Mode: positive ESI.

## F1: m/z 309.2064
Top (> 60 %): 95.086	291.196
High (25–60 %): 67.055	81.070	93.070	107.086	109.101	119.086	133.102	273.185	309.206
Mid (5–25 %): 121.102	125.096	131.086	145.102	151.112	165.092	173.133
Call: Tentatively the lipid FA 18:4;O2 (C18H28O4, [M+H]+). Estimated probability 0.55. It comes off at 476 s.

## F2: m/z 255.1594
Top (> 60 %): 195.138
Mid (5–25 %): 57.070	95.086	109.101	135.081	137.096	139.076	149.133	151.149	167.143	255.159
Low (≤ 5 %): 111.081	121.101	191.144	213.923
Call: Likely formula C14H22O4 ([M+H]+, ion C14H23O4+). Estimated probability 0.90. It comes off at 529 s.

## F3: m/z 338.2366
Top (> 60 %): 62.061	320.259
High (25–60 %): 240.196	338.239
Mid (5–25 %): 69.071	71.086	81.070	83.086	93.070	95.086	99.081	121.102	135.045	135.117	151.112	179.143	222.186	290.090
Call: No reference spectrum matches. Formula: undetermined. Small ions: 99.081 C6H11O+, 71.086 C5H11+, 62.061 C2H8NO+. It comes off at 628 s.

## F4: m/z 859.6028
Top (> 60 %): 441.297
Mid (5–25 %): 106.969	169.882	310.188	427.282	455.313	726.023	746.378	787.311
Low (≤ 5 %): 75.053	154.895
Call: Ion formula probably C52H84NaO8+. This scan alone may not settle the call. Estimated probability 0.78. It comes off at 750 s.

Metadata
Mass spectrometer: Q Exactive
Study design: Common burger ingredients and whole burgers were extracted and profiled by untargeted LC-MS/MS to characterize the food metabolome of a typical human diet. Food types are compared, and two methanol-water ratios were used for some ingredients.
Sample: extract: methanol-water 1:1; method: reverse phase C18, positive ESI, Q Exactive; material: Burger
Data set: Burger ingredients common human diet
